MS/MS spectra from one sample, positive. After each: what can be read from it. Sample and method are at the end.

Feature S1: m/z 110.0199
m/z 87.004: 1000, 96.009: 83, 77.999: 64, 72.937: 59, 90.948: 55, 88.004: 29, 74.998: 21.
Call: Probably not a sample metabolite as such: magnesium adduct ion, MgC2H4N3O+. (p = 0.92). Retention 731 s.

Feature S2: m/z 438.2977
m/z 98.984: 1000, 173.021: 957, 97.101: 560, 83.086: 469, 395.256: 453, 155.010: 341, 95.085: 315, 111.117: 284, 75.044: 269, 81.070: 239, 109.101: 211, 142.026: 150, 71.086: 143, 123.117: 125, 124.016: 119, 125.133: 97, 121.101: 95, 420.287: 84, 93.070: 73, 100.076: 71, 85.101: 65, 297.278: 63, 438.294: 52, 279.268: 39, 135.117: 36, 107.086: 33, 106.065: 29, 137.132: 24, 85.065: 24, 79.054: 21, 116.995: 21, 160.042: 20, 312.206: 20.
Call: A weak lead: LPE O-16:1, C21H44NO6P, [M+H]+. (p = 0.61). Retention 729 s.
Peak formulas, by exact mass: 71.086: C5H11+ | 75.044: C3H7O2+ | 81.070: C6H9+ | 83.086: C6H11+ | 85.101: C6H13+ | 93.070: C7H9+ | 95.085: C7H11+ | 97.101: C7H13+ | 98.984: H4O4P+ | 100.076: C5H10NO+ | 109.101: C8H13+ | 111.117: C8H15+ | 121.101: C9H13+ | 123.117: C9H15+ | 124.016: C2H7NO3P+ | 125.133: C9H17+ | 142.026: C2H9NO4P+ | 155.010: C3H8O5P+ | 173.021: C3H10O6P+ | 297.278: C19H37O2+ | 395.256: C19H40O6P+ (loss of C2H5N) | 420.287: C21H43NO5P+ (loss of H2O) | 438.294: C21H45NO6P+ precursor

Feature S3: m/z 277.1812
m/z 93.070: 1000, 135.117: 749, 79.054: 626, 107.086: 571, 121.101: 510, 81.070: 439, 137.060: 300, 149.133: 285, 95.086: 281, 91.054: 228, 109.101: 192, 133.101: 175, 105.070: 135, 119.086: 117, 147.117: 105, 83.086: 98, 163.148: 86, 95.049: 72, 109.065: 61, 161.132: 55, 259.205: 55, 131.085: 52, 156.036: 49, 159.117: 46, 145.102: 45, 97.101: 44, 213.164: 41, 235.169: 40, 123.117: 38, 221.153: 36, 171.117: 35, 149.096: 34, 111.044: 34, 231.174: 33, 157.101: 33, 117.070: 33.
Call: Tentative composition C17H25O3+. (p = 0.79). Retention 712 s.
Peak formulas, by exact mass: 79.054: C6H7+ | 81.070: C6H9+ | 83.086: C6H11+ | 91.054: C7H7+ | 93.070: C7H9+ | 95.049: C6H7O+ | 95.086: C7H11+ | 97.101: C7H13+ | 105.070: C8H9+ | 107.086: C8H11+ | 109.065: C7H9O+ | 109.101: C8H13+ | 119.086: C9H11+ | 121.101: C9H13+ | 131.085: C10H11+ | 133.101: C10H13+ | 135.117: C10H15+ | 137.060: C8H9O2+ | 145.102: C11H13+ | 147.117: C11H15+ | 149.133: C11H17+ | 159.117: C12H15+ | 161.132: C12H17+ | 163.148: C12H19+ | 213.164: C16H21+ (loss of CH2O2 + H2O)

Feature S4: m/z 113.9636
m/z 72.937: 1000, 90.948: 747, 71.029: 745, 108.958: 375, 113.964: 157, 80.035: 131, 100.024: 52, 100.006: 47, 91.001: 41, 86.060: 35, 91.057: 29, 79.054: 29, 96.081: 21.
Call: Probably not a sample metabolite as such: iron adduct ion, FeC2H4NO+. (p = 0.97). Retention 716 s.

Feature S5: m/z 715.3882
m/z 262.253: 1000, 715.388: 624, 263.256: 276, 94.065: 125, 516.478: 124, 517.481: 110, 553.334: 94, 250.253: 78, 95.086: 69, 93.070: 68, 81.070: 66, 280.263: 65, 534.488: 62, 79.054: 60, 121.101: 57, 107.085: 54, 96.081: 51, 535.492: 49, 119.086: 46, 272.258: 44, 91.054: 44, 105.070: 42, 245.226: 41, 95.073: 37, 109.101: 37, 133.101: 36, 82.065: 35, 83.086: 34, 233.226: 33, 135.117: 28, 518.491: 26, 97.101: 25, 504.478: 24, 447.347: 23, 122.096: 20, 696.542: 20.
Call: Tentative composition C34H60NaO14+. Much of the strong signal is not assigned to this ion. Retention 717 s.

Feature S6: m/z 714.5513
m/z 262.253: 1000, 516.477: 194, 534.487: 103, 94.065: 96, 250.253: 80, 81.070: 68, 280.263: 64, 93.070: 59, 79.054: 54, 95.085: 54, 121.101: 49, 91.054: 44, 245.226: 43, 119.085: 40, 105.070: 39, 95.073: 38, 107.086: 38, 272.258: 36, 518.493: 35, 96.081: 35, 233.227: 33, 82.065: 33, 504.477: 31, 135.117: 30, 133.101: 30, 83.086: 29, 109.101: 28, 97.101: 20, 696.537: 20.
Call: A weak lead: HexCer 34:2;O3, C40H75NO9, [M+H]+. (p = 0.62). Retention 730 s.
Peak formulas, by exact mass: 79.054: C6H7+ | 81.070: C6H9+ | 91.054: C7H7+ | 93.070: C7H9+ | 94.065: C6H8N+ | 95.085: C7H11+ | 119.085: C9H11+ | 121.101: C9H13+ | 245.226: C18H29+ | 250.253: C17H32N+ | 262.253: C18H32N+ | 280.263: C18H34NO+ | 516.477: C34H62NO2+ | 534.487: C34H64NO3+

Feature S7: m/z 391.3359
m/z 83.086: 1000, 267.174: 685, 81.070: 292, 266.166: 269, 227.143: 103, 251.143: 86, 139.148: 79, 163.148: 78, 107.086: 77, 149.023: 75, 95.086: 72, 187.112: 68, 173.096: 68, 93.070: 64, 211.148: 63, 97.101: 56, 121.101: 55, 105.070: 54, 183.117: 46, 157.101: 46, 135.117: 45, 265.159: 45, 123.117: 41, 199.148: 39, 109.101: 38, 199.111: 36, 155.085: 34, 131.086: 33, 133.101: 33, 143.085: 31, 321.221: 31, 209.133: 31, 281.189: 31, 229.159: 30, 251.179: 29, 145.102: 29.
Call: Tentative composition C29H43+. (p = 0.78). Retention 710 s.
Peak formulas, by exact mass: 81.070: C6H9+ | 83.086: C6H11+ | 93.070: C7H9+ | 95.086: C7H11+ | 97.101: C7H13+ | 105.070: C8H9+ | 107.086: C8H11+ | 121.101: C9H13+ | 123.117: C9H15+ | 135.117: C10H15+ | 139.148: C10H19+ | 157.101: C12H13+ | 163.148: C12H19+ | 183.117: C14H15+ | 211.148: C16H19+

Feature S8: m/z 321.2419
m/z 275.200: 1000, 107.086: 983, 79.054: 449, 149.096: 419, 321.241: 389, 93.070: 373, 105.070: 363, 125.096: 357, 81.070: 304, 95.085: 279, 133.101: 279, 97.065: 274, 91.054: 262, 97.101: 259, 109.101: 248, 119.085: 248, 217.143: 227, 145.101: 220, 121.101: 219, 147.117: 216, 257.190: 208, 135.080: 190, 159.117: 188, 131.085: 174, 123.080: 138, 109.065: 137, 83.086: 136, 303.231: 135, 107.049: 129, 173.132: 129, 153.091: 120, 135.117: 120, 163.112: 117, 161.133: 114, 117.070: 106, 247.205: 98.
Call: A weak lead: FA 18:4;O ethyl ester, C20H32O3, [M+H]+. (p = 0.69). Retention 726 s.
Peak formulas, by exact mass: 79.054: C6H7+ | 81.070: C6H9+ | 83.086: C6H11+ | 91.054: C7H7+ | 93.070: C7H9+ | 95.085: C7H11+ | 97.065: C6H9O+ | 97.101: C7H13+ | 105.070: C8H9+ | 107.049: C7H7O+ | 107.086: C8H11+ | 109.065: C7H9O+ | 109.101: C8H13+ | 117.070: C9H9+ | 119.085: C9H11+ | 121.101: C9H13+ | 123.080: C8H11O+ | 125.096: C8H13O+ | 131.085: C10H11+ | 133.101: C10H13+ | 135.080: C9H11O+ | 135.117: C10H15+ | 145.101: C11H13+ | 147.117: C11H15+ | 149.096: C10H13O+ | 153.091: C9H13O2+ | 159.117: C12H15+ | 161.133: C12H17+ | 163.112: C11H15O+ | 173.132: C13H17+ | 247.205: C17H27O+ (loss of C3H6O2) | 257.190: C18H25O+ (loss of C2H8O2) | 275.200: C18H27O2+ (loss of C2H6O) | 303.231: C20H31O2+ (loss of H2O) | 321.241: C20H33O3+ precursor

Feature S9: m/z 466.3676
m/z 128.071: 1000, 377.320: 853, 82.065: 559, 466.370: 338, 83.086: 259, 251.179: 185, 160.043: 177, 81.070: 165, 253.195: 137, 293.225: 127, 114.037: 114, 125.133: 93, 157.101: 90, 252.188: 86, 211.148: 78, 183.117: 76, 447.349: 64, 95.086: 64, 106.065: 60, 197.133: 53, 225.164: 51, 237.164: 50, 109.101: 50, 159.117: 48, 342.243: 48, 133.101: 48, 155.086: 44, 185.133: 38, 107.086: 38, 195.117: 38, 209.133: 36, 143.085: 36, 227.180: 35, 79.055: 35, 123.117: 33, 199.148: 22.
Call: Formula candidates: C31H48NO2+, score 0.76. Assuming C31H48NO2+: peaks explained: 377.320 C28H41+, 342.243 C22H32NO2+, 293.225 C22H29+, 253.195 C19H25+, 251.179 C19H23+, 237.164 C18H21+, 225.164 C17H21+, 211.148 C16H19+, 197.133 C15H17+, 183.117 C14H15+, 159.117 C12H15+, 157.101 C12H13+, 155.086 C12H11+, 133.101 C10H13+, 128.071 C6H10NO2+, 125.133 C9H17+, 109.101 C8H13+, 106.065 C7H8N+, 95.086 C7H11+, 83.086 C6H11+, 82.065 C5H8N+, 81.070 C6H9+. Retention 693 s.

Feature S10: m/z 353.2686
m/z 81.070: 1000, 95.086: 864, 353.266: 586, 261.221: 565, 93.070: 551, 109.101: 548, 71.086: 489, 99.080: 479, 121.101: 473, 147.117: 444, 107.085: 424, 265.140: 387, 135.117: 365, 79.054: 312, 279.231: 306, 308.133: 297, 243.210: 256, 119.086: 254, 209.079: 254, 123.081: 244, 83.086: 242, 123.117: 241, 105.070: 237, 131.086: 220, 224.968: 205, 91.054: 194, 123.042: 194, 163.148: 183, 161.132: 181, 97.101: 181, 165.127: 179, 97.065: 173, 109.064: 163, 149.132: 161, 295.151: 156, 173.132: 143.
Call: A weak lead: MG 18:3, C21H36O4, [M+H]+. (p = 0.54). Retention 732 s.
Peak formulas, by exact mass: 71.086: C5H11+ | 79.054: C6H7+ | 81.070: C6H9+ | 83.086: C6H11+ | 91.054: C7H7+ | 93.070: C7H9+ | 95.086: C7H11+ | 97.065: C6H9O+ | 97.101: C7H13+ | 99.080: C6H11O+ | 105.070: C8H9+ | 107.085: C8H11+ | 109.064: C7H9O+ | 109.101: C8H13+ | 119.086: C9H11+ | 121.101: C9H13+ | 123.081: C8H11O+ | 123.117: C9H15+ | 131.086: C10H11+ | 135.117: C10H15+ | 147.117: C11H15+ | 149.132: C11H17+ | 161.132: C12H17+ | 163.148: C12H19+ | 165.127: C11H17O+ | 173.132: C13H17+ | 243.210: C18H27+ | 261.221: C18H29O+ (loss of C3H8O3) | 279.231: C18H31O2+ (loss of C3H6O2) | 353.266: C21H37O4+ precursor

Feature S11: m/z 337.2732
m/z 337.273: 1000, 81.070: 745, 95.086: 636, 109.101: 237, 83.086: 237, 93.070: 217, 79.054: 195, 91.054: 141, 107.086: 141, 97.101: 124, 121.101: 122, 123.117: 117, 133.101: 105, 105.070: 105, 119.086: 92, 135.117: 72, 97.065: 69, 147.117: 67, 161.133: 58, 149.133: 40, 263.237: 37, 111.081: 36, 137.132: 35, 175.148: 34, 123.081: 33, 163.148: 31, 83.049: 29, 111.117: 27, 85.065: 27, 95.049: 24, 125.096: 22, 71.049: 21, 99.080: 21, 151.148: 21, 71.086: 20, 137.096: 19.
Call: A weak lead: MG 18:2, C21H38O4, [M+H-H2O]+. (p = 0.58). Retention 715 s.
Peak formulas, by exact mass: 79.054: C6H7+ | 81.070: C6H9+ | 83.086: C6H11+ | 91.054: C7H7+ | 93.070: C7H9+ | 95.086: C7H11+ | 97.065: C6H9O+ | 97.101: C7H13+ | 105.070: C8H9+ | 107.086: C8H11+ | 109.101: C8H13+ | 111.081: C7H11O+ | 119.086: C9H11+ | 121.101: C9H13+ | 123.081: C8H11O+ | 123.117: C9H15+ | 133.101: C10H13+ | 135.117: C10H15+ | 137.132: C10H17+ | 147.117: C11H15+ | 149.133: C11H17+ | 161.133: C12H17+ | 163.148: C12H19+ | 175.148: C13H19+ | 263.237: C18H31O+ (loss of C3H6O2) | 337.273: C21H37O3+ precursor

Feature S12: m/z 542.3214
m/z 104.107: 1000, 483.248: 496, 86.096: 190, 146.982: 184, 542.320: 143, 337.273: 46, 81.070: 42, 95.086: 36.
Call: Likely formula C26H50NO7P ([M+Na]+, ion C26H50NNaO7P+). Likely class: Glycerophospholipids. (p = 0.94). Retention 729 s.
Peak formulas, by exact mass: 81.070: C6H9+ | 86.096: C5H12N+ | 104.107: C5H14NO+ | 146.982: C2H5NaO4P+ | 337.273: C21H37O3+ | 483.248: C23H41NaO7P+ (loss of C3H9N) | 542.320: C26H50NNaO7P+ precursor

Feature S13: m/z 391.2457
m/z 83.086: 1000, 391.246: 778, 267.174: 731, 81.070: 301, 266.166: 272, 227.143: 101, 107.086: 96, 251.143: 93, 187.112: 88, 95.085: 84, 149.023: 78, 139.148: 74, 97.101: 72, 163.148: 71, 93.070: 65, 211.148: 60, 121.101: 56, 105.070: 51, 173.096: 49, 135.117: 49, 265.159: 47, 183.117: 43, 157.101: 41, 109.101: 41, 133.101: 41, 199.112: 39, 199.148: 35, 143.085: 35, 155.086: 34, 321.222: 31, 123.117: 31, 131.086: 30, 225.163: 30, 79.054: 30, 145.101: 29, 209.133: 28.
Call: Likely formula C21H36O5 ([M+Na]+, ion C21H36NaO5+). This scan alone may not settle the call. (p = 0.86). Retention 707 s.
Peak formulas, by exact mass: 81.070: C6H9+ | 83.086: C6H11+ | 93.070: C7H9+ | 95.085: C7H11+ | 97.101: C7H13+ | 105.070: C8H9+ | 107.086: C8H11+ | 109.101: C8H13+ | 121.101: C9H13+ | 133.101: C10H13+ | 135.117: C10H15+ | 139.148: C10H19+ | 149.023: C8H5O3+ | 157.101: C12H13+ | 163.148: C12H19+ | 173.096: C12H13O+ | 183.117: C14H15+ | 187.112: C13H15O+ | 211.148: C16H19+ | 267.174: C19H23O+ | 391.246: C21H36NaO5+ precursor

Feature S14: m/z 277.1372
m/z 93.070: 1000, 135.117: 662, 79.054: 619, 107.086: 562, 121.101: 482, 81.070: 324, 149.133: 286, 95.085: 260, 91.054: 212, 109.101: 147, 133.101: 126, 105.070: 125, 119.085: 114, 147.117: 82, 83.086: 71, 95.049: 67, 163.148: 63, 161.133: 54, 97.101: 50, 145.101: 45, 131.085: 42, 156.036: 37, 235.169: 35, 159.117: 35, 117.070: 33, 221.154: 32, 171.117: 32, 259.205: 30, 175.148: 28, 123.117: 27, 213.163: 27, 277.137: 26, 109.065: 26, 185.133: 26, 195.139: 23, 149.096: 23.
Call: Small ions: 163.148 C12H19+, 161.133 C12H17+, 149.133 C11H17+, 147.117 C11H15+, 135.117 C10H15+, 133.101 C10H13+, 121.101 C9H13+, 119.085 C9H11+, 109.101 C8H13+, 107.086 C8H11+, 105.070 C8H9+, 97.101 C7H13+, 95.085 C7H11+, 93.070 C7H9+, 91.054 C7H7+, 83.086 C6H11+, 81.070 C6H9+, 79.054 C6H7+. Formula candidates: C15H21N2OS+, score 0.48. Retention 710 s.

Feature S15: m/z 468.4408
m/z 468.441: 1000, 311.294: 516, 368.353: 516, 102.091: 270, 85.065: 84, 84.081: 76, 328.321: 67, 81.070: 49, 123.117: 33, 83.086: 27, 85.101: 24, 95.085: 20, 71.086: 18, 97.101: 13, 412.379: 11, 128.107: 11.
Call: Likely CCCCCCCCCCCCCCCCCC(=O)OCCN1C(C)(C)CC(O)CC1(C)C or a close isomer (C29H57NO3, [M+H]+). Likely class: Fatty Acyls. (p = 0.71). Retention 701 s.
Possible structures for C29H57NO3 [M+H]+ (probability): CCCCCCCCCCCCCCCCCC(=O)OCCN1C(C)(C)CC(O)CC1(C)C, p=71% | something else, p=29%
Peak formulas, by exact mass: 81.070: C6H9+ | 83.086: C6H11+ | 84.081: C5H10N+ | 85.065: C5H9O+ | 85.101: C6H13+ | 102.091: C5H12NO+ | 123.117: C9H15+ | 311.294: C20H39O2+ | 328.321: C20H42NO2+ | 368.353: C23H46NO2+ | 468.441: C29H58NO3+ precursor

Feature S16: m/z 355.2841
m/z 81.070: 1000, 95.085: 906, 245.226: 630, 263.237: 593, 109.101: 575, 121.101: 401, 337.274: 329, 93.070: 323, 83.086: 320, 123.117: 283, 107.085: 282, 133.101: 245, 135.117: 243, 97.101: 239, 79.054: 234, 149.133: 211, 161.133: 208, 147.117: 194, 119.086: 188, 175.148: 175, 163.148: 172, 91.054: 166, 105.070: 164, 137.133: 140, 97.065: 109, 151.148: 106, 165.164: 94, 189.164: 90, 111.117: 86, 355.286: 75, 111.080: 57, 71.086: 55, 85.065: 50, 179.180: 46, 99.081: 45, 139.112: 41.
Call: Likely formula C21H38O4 ([M+H]+, ion C21H39O4+). (p = 0.96). Retention 695 s.
Peak formulas, by exact mass: 71.086: C5H11+ | 79.054: C6H7+ | 81.070: C6H9+ | 83.086: C6H11+ | 85.065: C5H9O+ | 91.054: C7H7+ | 93.070: C7H9+ | 95.085: C7H11+ | 97.065: C6H9O+ | 97.101: C7H13+ | 99.081: C6H11O+ | 105.070: C8H9+ | 107.085: C8H11+ | 109.101: C8H13+ | 111.080: C7H11O+ | 111.117: C8H15+ | 119.086: C9H11+ | 121.101: C9H13+ | 123.117: C9H15+ | 133.101: C10H13+ | 135.117: C10H15+ | 137.133: C10H17+ | 139.112: C9H15O+ | 147.117: C11H15+ | 149.133: C11H17+ | 151.148: C11H19+ | 161.133: C12H17+ | 163.148: C12H19+ | 165.164: C12H21+ | 175.148: C13H19+ | 179.180: C13H23+ | 189.164: C14H21+ | 245.226: C18H29+ | 263.237: C18H31O+ (loss of C3H8O3) | 337.274: C21H37O3+ (loss of H2O) | 355.286: C21H39O4+ precursor

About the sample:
Organism: Solanum lycopersicum
Mass spectrometer: Q Exactive
Preparation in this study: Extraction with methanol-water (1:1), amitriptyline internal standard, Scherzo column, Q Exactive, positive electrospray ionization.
Sample metadata: method: Scherzo column, positive ESI, Q Exactive; time: 2 days post planting; material: Seedling; extract: methanol-water (1:1)
Study: Tomato Endophyte Positive Mode
